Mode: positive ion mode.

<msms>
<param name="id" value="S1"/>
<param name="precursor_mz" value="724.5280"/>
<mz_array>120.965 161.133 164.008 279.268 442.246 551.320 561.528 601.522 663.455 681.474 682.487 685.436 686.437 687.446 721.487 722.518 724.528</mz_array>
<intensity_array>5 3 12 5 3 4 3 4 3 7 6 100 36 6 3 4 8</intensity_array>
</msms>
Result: Tentative composition C39H76NNaO7P+. A better scan would help confirm this. Much of the strong signal is not assigned to this ion. Elutes at 12.1 min.

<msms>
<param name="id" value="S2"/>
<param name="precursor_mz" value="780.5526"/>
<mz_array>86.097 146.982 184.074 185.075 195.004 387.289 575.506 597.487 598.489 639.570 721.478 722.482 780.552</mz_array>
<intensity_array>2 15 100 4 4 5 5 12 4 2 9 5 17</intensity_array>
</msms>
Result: Tentative composition C42H80NNaO8P+. Elutes at 13.1 min.
Assigned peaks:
- 146.982 C2H5NaO4P+
- 721.478 C39H71NaO8P+

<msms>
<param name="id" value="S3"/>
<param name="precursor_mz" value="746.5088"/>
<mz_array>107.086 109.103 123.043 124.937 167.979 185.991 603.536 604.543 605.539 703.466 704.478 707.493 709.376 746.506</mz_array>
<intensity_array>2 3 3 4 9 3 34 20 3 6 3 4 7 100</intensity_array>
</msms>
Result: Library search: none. Tentative formulas, best first: C41H74NNaO7P+ (score 0.19, explains 74%). Elutes at 13.0 min.

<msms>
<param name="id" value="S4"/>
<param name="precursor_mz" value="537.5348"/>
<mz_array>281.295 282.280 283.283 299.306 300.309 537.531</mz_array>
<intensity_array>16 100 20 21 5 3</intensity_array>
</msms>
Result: [M+H]+ of C34H68N2O2; a weak lead is N-[2-(hexadecanoylamino)ethyl]hexadecanamide, CCCCCCCCCCCCCCCC(=O)NCCNC(=O)CCCCCCCCCCCCCCC or something close to it. Elutes at 11.9 min.
Assigned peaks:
- 281.295 C18H37N2+
- 282.280 C18H36NO+
- 299.306 C18H39N2O+
- 537.531 C34H69N2O2+ precursor
Candidates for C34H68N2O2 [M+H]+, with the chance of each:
- N-[2-(hexadecanoylamino)ethyl]hexadecanamide, CCCCCCCCCCCCCCCC(=O)NCCNC(=O)CCCCCCCCCCCCCCC 68%
- none of these 32%

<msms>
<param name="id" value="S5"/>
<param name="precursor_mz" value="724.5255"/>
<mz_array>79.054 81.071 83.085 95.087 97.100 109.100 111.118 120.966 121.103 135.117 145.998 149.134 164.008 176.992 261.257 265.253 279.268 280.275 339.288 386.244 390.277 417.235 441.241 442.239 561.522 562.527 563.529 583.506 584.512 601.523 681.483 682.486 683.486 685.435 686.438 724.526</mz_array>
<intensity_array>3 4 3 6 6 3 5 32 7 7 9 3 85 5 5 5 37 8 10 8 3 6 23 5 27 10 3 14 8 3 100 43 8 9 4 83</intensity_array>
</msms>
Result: Tentative composition C39H76NNaO7P+. Class: Glycerophospholipids. Elutes at 13.1 min.
Assigned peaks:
- 97.100 C7H13+
- 135.117 C10H15+
- 145.998 C2H6NNaO3P+
- 164.008 C2H8NNaO4P+
- 176.992 C3H7NaO5P+
- 261.257 C19H33+
- 265.253 C18H33O+
- 279.268 C19H35O+
- 583.506 C37H68NaO3+
- 584.512 C33H72NNaO3P+
- 681.483 C37H71NaO7P+
- 724.526 C39H76NNaO7P+ precursor

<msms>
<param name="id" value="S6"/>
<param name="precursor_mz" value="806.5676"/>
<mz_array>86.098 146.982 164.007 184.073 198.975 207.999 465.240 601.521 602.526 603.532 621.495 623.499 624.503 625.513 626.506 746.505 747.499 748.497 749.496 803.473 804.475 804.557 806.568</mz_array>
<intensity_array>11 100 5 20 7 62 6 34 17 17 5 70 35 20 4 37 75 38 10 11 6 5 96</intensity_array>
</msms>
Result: Tentative composition C44H82NNaO8P+. A better scan would help confirm this. Elutes at 13.1 min.
Assigned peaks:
- 146.982 C2H5NaO4P+
- 207.999 C3H8NNaO6P+
- 465.240 C23H39NaO6P+
- 601.521 C39H69O4+
- 806.568 C44H82NNaO8P+ precursor

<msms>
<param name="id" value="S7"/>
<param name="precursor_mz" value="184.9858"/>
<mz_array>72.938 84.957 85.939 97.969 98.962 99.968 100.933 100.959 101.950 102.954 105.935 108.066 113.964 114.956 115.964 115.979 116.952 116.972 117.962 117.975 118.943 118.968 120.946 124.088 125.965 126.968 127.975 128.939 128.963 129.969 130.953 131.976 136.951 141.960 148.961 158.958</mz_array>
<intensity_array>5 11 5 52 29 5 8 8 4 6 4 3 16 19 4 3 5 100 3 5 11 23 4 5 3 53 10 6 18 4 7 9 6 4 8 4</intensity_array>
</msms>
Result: Likely inorganic or metal-containing ion. Elutes at 13.3 min.

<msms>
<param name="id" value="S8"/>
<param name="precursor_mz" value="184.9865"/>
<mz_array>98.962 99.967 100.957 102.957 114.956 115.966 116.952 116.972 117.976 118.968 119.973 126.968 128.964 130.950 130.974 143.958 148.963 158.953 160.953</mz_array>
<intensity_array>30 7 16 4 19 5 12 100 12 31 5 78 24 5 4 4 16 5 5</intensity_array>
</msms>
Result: Likely inorganic or metal-containing ion. Elutes at 11.8 min.

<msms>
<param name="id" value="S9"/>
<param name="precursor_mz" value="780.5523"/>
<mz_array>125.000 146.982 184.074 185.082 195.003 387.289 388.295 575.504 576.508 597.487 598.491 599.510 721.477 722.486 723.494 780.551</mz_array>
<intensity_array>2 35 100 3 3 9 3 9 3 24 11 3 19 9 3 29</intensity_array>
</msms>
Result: Tentative composition C42H80NNaO8P+. Elutes at 12.2 min.
Assigned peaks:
- 146.982 C2H5NaO4P+
- 721.477 C39H71NaO8P+
- 780.551 C42H80NNaO8P+ precursor

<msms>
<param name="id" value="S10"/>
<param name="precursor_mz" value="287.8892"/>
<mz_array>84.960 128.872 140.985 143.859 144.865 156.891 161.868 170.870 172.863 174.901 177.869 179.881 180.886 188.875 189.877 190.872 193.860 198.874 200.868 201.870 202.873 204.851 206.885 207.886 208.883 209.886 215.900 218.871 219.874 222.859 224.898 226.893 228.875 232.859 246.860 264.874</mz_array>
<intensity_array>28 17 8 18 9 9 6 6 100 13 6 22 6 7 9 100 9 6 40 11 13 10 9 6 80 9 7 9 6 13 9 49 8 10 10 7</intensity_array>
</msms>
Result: Likely inorganic or metal-containing ion. Elutes at 13.4 min.

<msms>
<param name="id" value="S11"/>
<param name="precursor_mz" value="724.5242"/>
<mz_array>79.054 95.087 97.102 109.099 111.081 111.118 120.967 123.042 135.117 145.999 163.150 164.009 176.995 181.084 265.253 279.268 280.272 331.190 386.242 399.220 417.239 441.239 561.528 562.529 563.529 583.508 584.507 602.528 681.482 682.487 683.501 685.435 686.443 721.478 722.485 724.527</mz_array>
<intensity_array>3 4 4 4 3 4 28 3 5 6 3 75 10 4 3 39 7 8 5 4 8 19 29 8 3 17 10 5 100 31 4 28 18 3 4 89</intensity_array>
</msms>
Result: Tentative composition C39H76NNaO7P+. Elutes at 12.9 min.
Assigned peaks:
- 135.117 C10H15+
- 145.999 C2H6NNaO3P+
- 164.009 C2H8NNaO4P+
- 181.084 C8H14NaO3+
- 279.268 C19H35O+
- 386.242 C18H38NNaO4P+
- 441.239 C21H39NaO6P+
- 561.528 C37H69O3+
- 583.508 C37H68NaO3+
- 602.528 C35H73NO4P+
- 681.482 C37H71NaO7P+
- 724.527 C39H76NNaO7P+ precursor

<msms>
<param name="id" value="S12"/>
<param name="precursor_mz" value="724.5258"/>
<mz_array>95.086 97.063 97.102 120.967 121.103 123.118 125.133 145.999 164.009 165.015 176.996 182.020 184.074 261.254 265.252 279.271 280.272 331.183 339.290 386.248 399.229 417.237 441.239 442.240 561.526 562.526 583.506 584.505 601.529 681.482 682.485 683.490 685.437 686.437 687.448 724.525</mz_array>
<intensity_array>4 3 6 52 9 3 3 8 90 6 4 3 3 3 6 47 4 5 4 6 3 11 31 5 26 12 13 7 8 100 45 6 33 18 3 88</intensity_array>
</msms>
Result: Tentative composition C39H76NNaO7P+. Elutes at 12.9 min.
Assigned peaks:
- 164.009 C2H8NNaO4P+
- 165.015 C6H6NaO4+
- 339.290 C21H39O3+
- 417.237 C19H39NaO6P+
- 441.239 C21H39NaO6P+
- 561.526 C37H69O3+
- 583.506 C37H68NaO3+
- 584.505 C38H66NO3+
- 681.482 C37H71NaO7P+
- 724.525 C39H76NNaO7P+ precursor

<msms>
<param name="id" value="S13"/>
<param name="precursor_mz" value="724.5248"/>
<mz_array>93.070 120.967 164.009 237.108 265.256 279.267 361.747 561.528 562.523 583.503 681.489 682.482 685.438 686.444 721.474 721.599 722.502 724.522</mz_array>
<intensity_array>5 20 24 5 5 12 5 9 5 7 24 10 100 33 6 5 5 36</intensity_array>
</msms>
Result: The ion is C39H76NNaO7P+. Much of the strong signal is not assigned to this ion. Elutes at 12.2 min.

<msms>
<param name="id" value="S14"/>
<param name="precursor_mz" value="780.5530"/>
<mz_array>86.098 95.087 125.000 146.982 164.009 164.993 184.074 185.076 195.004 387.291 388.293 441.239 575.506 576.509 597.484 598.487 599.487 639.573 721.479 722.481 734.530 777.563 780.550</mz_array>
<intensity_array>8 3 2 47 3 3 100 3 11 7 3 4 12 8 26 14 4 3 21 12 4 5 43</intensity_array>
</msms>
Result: Tentative composition C42H80NNaO8P+. Elutes at 12.6 min.
Assigned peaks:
- 146.982 C2H5NaO4P+
- 195.004 C3H9NaO6P+
- 387.291 C25H39O3+
- 721.479 C39H71NaO8P+
- 780.550 C42H80NNaO8P+ precursor

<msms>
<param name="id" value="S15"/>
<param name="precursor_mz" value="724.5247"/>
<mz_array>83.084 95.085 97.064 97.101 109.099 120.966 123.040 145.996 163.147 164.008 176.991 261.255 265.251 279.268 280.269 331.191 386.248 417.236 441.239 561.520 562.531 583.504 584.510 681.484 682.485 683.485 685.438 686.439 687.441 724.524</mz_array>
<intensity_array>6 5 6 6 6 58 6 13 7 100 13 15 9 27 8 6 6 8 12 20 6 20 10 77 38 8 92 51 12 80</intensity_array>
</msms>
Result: Ion C39H76NNaO7P+, likely [M+Na]+ of C39H76NO7P; structure open. Elutes at 12.4 min.

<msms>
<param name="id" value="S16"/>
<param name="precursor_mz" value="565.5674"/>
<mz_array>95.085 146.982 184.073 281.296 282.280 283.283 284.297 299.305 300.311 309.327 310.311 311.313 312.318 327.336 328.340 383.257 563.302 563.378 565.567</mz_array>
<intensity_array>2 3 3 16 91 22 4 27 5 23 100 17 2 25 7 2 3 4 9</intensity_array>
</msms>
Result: [M+H]+ of C36H72N2O2; a weak lead is N-[2-(hexadecanoylamino)ethyl]octadecanamide, CCCCCCCCCCCCCCCCCC(=O)NCCNC(=O)CCCCCCCCCCCCCCC or something close to it. Class: Fatty Acyls. Elutes at 13.0 min.
Assigned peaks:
- 281.296 C18H37N2+
- 282.280 C18H36NO+
- 299.305 C18H39N2O+
- 309.327 C20H41N2+
- 310.311 C20H40NO+
- 327.336 C20H43N2O+
- 565.567 C36H73N2O2+ precursor
Candidates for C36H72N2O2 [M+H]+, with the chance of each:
- N-[2-(hexadecanoylamino)ethyl]octadecanamide, CCCCCCCCCCCCCCCCCC(=O)NCCNC(=O)CCCCCCCCCCCCCCC 43%
- none of these 57%

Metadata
Instrument: maXis
Run details: blank or medium control
Study design: Untargeted metabolomics of food samples from a human diet study, extracted with ethanol and analysed by LC-MS on a QTOF instrument.
This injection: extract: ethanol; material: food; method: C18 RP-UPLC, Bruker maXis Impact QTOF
Data set: ONR - Human Diet - QTOF
